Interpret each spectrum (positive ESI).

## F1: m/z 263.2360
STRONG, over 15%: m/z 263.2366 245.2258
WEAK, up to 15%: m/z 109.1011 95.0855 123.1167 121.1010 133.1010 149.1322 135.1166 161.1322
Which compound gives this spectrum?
Ion formula C18H31O+; adduct and structure open. Likely class: Fatty Acyls. Eluted at 951 s.
Annotated peaks: m/z 263.2366 C18H31O+ precursor; m/z 245.2258 C18H29+ loss of H2O; m/z 161.1322 C12H17+; m/z 149.1322 C11H17+; m/z 135.1166 C10H15+; m/z 133.1010 C10H13+; m/z 123.1167 C9H15+; m/z 121.1010 C9H13+; m/z 109.1011 C8H13+; m/z 95.0855 C7H11+

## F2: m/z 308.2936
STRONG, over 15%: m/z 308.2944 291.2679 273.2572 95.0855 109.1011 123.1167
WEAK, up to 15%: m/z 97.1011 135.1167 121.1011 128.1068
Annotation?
Probably FA 20:2 amide, C20H37NO, as [M+H]+. Eluted at 956 s.
Annotated peaks: m/z 308.2944 C20H38NO+ precursor; m/z 291.2679 C20H35O+ loss of NH3; m/z 273.2572 C20H33+ loss of H2O + NH3; m/z 135.1167 C10H15+; m/z 128.1068 C7H14NO+; m/z 123.1167 C9H15+; m/z 121.1011 C9H13+; m/z 109.1011 C8H13+; m/z 97.1011 C7H13+; m/z 95.0855 C7H11+

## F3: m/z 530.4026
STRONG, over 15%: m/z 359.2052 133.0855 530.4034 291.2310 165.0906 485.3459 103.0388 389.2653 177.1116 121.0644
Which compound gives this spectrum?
Ion C29H56NO7+, likely [M+NH4]+ of C29H52O7; structure open. Eluted at 966 s.
Ranked candidates for C29H52O7 [M+NH4]+: CCCCCCCCCc1ccc(OCCOCCOCCOCCOCCOCCOCC)cc1 (0.10); CCCCCCCCC(C)(C)c1ccc(OCCOCCOCCOCCOCCOCCO)cc1 (in silico) (0.03); other (0.87)
Annotated peaks: m/z 530.4034 C29H56NO7+ precursor; m/z 485.3459 C27H49O7+ loss of C2H7N; m/z 359.2052 C18H31O7+; m/z 291.2310 C19H31O2+; m/z 165.0906 C10H13O2+; m/z 121.0644 C8H9O+; m/z 103.0388 C4H7O3+

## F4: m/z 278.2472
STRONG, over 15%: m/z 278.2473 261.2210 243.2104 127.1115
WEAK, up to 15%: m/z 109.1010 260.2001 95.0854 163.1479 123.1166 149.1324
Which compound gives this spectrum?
A weak lead: FA 18:3 amide, C18H31NO, [M+H]+. Eluted at 975 s.
Annotated peaks: m/z 278.2473 C18H32NO+ precursor; m/z 261.2210 C18H29O+ loss of NH3; m/z 243.2104 C18H27+ loss of H2O + NH3; m/z 163.1479 C12H19+; m/z 149.1324 C11H17+; m/z 127.1115 C8H15O+; m/z 123.1166 C9H15+; m/z 109.1010 C8H13+; m/z 95.0854 C7H11+

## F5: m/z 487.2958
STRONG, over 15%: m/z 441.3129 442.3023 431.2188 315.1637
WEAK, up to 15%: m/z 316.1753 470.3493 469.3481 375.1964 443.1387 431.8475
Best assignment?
Tentative composition C29H44O4P+. This scan alone may not settle the call. Some main peaks are unassigned, so the spectrum may be mixed. Eluted at 977 s.

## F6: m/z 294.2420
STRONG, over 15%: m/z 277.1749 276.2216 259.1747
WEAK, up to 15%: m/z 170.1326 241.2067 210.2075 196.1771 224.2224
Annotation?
Ion formula C18H32NO2+; adduct and structure open. This scan alone may not settle the call. Some main peaks are unassigned, so the spectrum may be mixed. Eluted at 979 s.

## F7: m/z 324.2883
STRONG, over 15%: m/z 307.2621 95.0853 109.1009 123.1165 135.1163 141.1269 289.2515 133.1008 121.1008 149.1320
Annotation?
Tentative composition C20H38NO2+. This scan alone may not settle the call. Eluted at 993 s.
Annotated peaks: m/z 307.2621 C20H35O2+ loss of NH3; m/z 289.2515 C20H33O+ loss of H2O + NH3; m/z 149.1320 C11H17+; m/z 141.1269 C9H17O+; m/z 135.1163 C10H15+; m/z 133.1008 C10H13+; m/z 123.1165 C9H15+; m/z 121.1008 C9H13+; m/z 109.1009 C8H13+; m/z 95.0853 C7H11+

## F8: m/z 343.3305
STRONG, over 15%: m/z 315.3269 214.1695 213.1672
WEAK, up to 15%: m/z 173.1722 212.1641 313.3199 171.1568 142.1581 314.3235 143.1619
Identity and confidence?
Mass differences fit CH2O to 313.3199. Small ions: 142.1581 C9H20N+. No formula scored well. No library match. Eluted at 997 s.

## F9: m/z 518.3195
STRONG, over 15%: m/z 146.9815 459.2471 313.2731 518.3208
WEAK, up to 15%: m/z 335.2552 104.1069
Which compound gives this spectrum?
A weak lead: LPC 16:0, C24H50NO7P, [M+Na]+. Eluted at 998 s.
Annotated peaks: m/z 518.3208 C24H50NNaO7P+ precursor; m/z 459.2471 C21H41NaO7P+ loss of C3H9N; m/z 313.2731 C19H37O3+; m/z 146.9815 C2H5NaO4P+

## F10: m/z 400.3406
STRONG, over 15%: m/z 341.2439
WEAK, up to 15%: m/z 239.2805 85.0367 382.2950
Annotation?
Tentative composition C23H46NO4+. Some main peaks are unassigned, so the spectrum may be mixed. Eluted at 1005 s.

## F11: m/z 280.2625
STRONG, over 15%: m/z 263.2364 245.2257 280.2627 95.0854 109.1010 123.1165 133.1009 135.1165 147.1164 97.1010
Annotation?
Ion C18H34NO+, likely [M+H]+ of C18H33NO; structure open. Likely class: Fatty Acyls. Eluted at 1008 s.
Annotated peaks: m/z 280.2627 C18H34NO+ precursor; m/z 263.2364 C18H31O+ loss of NH3; m/z 245.2257 C18H29+ loss of H2O + NH3; m/z 147.1164 C11H15+; m/z 135.1165 C10H15+; m/z 133.1009 C10H13+; m/z 123.1165 C9H15+; m/z 109.1010 C8H13+; m/z 97.1010 C7H13+; m/z 95.0854 C7H11+

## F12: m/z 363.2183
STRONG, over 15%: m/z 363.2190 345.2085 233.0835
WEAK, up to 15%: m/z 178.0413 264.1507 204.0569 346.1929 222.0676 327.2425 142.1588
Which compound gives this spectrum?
Ion C21H32ClN2O+, likely [M+H]+ of C21H31ClN2O; structure open. Eluted at 1009 s.
Annotated peaks: m/z 363.2190 C21H32ClN2O+ precursor; m/z 346.1929 C21H29ClNO+ loss of NH3; m/z 345.2085 C21H30ClN2+ loss of H2O; m/z 327.2425 C21H31N2O+ loss of HCl; m/z 264.1507 C16H23ClN+ loss of C5H9NO; m/z 233.0835 C13H14ClN2+; m/z 222.0676 C12H13ClNO+; m/z 204.0569 C12H11ClN+; m/z 178.0413 C10H9ClN+; m/z 142.1588 C9H20N+

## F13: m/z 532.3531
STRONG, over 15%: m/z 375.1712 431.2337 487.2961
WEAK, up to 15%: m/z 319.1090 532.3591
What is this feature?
Mass differences fit C2H7N to 487.2961. Formula candidates: C31H51NO4P+ (95% of fragment height). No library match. Eluted at 1012 s.

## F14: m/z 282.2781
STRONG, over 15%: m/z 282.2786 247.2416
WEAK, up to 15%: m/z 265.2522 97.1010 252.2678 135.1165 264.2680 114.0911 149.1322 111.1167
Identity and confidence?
A weak lead: FA 18:1 amide, C18H35NO, [M+H]+. Eluted at 1013 s.
Annotated peaks: m/z 282.2786 C18H36NO+ precursor; m/z 265.2522 C18H33O+ loss of NH3; m/z 264.2680 C18H34N+ loss of H2O; m/z 252.2678 C17H34N+ loss of CH2O; m/z 247.2416 C18H31+ loss of H2O + NH3; m/z 149.1322 C11H17+; m/z 135.1165 C10H15+; m/z 114.0911 C6H12NO+; m/z 111.1167 C8H15+; m/z 97.1010 C7H13+

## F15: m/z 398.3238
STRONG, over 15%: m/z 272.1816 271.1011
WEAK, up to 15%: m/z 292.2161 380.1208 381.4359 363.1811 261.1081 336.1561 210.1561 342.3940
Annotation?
Tentative composition C23H44NO4+. This scan alone may not settle the call. Some main peaks are unassigned, so the spectrum may be mixed. Eluted at 1023 s.

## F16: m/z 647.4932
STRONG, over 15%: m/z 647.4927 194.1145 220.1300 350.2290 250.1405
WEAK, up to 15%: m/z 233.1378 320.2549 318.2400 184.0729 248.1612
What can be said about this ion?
Ion C36H68N2NaO6+, likely [M+Na]+ of C36H68N2O6; structure open. Eluted at 1023 s.
Annotated peaks: m/z 647.4927 C36H68N2NaO6+ precursor; m/z 350.2290 C18H33NNaO4+; m/z 320.2549 C18H35NNaO2+; m/z 318.2400 C18H33NNaO2+; m/z 250.1405 C12H21NNaO3+; m/z 248.1612 C13H23NNaO2+; m/z 233.1378 C11H21O5+; m/z 220.1300 C11H19NNaO2+; m/z 194.1145 C9H17NNaO2+

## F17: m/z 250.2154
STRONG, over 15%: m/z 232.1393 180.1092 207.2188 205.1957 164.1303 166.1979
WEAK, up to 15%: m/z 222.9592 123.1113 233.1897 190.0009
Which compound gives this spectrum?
Mass differences fit NH3 to 233.1897, CH3NO to 205.1957. No formula scored well. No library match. Eluted at 1025 s.

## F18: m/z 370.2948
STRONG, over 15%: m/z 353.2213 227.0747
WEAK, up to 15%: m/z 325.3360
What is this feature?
Ion formula C21H40NO4+; adduct and structure open. This scan alone may not settle the call. Some main peaks are unassigned, so the spectrum may be mixed. Eluted at 1034 s.

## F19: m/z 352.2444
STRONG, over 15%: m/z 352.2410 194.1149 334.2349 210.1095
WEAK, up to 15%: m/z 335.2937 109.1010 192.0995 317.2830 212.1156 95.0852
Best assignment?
Mass differences fit H2O to 334.2349. Small ions: 109.1010 C8H13+, 95.0852 C7H11+. Formula candidates: C18H35NNaO4+ (58% of fragment height). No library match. Eluted at 1038 s.

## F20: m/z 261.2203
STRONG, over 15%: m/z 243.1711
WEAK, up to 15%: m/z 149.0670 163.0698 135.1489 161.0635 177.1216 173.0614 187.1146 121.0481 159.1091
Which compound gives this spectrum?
Ion formula C18H29O+; adduct and structure open. This scan alone may not settle the call. Some main peaks are unassigned, so the spectrum may be mixed. Eluted at 1050 s.

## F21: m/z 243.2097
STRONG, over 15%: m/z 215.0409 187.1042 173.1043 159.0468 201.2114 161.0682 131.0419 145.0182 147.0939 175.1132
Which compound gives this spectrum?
Ion formula C18H27+; adduct and structure open. This scan alone may not settle the call. Some main peaks are unassigned, so the spectrum may be mixed. Eluted at 1055 s.

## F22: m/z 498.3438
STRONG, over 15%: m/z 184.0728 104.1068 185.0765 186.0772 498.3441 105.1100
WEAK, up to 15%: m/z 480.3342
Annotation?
Ion formula C24H51NO7P+; adduct and structure open. Likely class: Glycerophospholipids. What was isolated is the M+2 isotope of that ion. Eluted at 1060 s.

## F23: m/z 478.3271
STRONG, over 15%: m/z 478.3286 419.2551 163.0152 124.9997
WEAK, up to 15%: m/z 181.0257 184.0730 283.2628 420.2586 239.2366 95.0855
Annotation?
Probably LPC O-16:2, C24H48NO6P, as [M+H]+. Eluted at 1062 s.
Annotated peaks: m/z 478.3286 C24H49NO6P+ precursor; m/z 419.2551 C21H40O6P+ loss of C3H9N; m/z 283.2628 C18H35O2+; m/z 239.2366 C16H31O+; m/z 184.0730 C5H15NO4P+; m/z 181.0257 C5H10O5P+; m/z 163.0152 C5H8O4P+; m/z 124.9997 C2H6O4P+; m/z 95.0855 C7H11+

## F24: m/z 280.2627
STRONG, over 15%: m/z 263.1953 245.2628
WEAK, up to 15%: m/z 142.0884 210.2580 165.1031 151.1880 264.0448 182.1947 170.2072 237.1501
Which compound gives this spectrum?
Tentative composition C18H34NO+. This scan alone may not settle the call. Some main peaks are unassigned, so the spectrum may be mixed. Eluted at 1072 s.

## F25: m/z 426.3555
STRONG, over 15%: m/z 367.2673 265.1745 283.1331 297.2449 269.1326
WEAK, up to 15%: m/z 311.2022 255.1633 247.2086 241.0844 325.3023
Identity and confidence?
Ion formula C25H48NO4+; adduct and structure open. This scan alone may not settle the call. Eluted at 1073 s.

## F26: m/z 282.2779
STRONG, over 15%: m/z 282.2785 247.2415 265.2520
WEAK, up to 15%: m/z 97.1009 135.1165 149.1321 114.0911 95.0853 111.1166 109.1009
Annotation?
A weak lead: FA 18:1 amide, C18H35NO, [M+H]+. Eluted at 1078 s.
Annotated peaks: m/z 282.2785 C18H36NO+ precursor; m/z 265.2520 C18H33O+ loss of NH3; m/z 247.2415 C18H31+ loss of H2O + NH3; m/z 149.1321 C11H17+; m/z 135.1165 C10H15+; m/z 114.0911 C6H12NO+; m/z 111.1166 C8H15+; m/z 109.1009 C8H13+; m/z 97.1009 C7H13+; m/z 95.0853 C7H11+

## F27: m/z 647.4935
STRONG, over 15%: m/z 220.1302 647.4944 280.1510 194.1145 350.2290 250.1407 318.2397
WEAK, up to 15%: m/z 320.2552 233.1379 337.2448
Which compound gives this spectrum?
Ion C36H68N2NaO6+, likely [M+Na]+ of C36H68N2O6; structure open. Eluted at 1083 s.
Annotated peaks: m/z 647.4944 C36H68N2NaO6+ precursor; m/z 350.2290 C18H33NNaO4+; m/z 337.2448 C17H34N2NaO3+; m/z 320.2552 C18H35NNaO2+; m/z 318.2397 C18H33NNaO2+; m/z 280.1510 C13H23NNaO4+; m/z 250.1407 C12H21NNaO3+; m/z 233.1379 C11H21O5+; m/z 220.1302 C11H19NNaO2+; m/z 194.1145 C9H17NNaO2+

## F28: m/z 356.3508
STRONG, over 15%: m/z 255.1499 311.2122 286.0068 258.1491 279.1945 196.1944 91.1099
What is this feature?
Ion formula C22H46NO2+; adduct and structure open. Eluted at 1084 s.

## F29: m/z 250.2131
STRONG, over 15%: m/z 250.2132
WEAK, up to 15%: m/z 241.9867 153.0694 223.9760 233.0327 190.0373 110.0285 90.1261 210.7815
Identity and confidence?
Tentative composition C14H29NNaO+. This ion alone may not settle the call. Eluted at 1085 s.

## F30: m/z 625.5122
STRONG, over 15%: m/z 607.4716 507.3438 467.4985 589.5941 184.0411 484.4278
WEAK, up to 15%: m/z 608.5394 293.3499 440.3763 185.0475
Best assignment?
Tentative composition C36H69N2O6+. This ion alone may not settle the call. Some main peaks are unassigned, so the spectrum may be mixed. Eluted at 1090 s.

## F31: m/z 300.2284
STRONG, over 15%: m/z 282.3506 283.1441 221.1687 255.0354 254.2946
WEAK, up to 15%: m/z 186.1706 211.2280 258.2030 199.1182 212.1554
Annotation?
Ion formula C18H31NNaO+; adduct and structure open. This ion alone may not settle the call. Eluted at 1092 s.

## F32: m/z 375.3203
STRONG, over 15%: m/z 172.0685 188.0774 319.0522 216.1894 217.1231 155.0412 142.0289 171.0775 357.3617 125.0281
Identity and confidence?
No formula scored well. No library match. Eluted at 1098 s.

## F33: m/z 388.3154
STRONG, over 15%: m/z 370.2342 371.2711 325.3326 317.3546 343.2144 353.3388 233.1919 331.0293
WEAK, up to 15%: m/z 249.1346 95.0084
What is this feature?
Tentative composition C20H42N3O4+. This scan alone may not settle the call. Some main peaks are unassigned, so the spectrum may be mixed. Eluted at 1099 s.

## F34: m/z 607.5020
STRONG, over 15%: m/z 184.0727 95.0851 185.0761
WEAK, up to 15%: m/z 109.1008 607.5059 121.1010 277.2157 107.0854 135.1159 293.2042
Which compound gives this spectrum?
Small ions: 135.1159 C10H15+, 121.1010 C9H13+, 109.1008 C8H13+, 107.0854 C8H11+, 95.0851 C7H11+. No formula scored well. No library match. Eluted at 1101 s.

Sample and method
Sample origin: Mus musculus
MS platform: LTQ Orbitrap Velos
Material: brain cortex
Time: 6 days
Treatment: mock (PBS)
Method: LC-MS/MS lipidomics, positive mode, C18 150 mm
Extract: MPLEx chloroform/methanol, lipid phase
Strain: C57BL/6J
Data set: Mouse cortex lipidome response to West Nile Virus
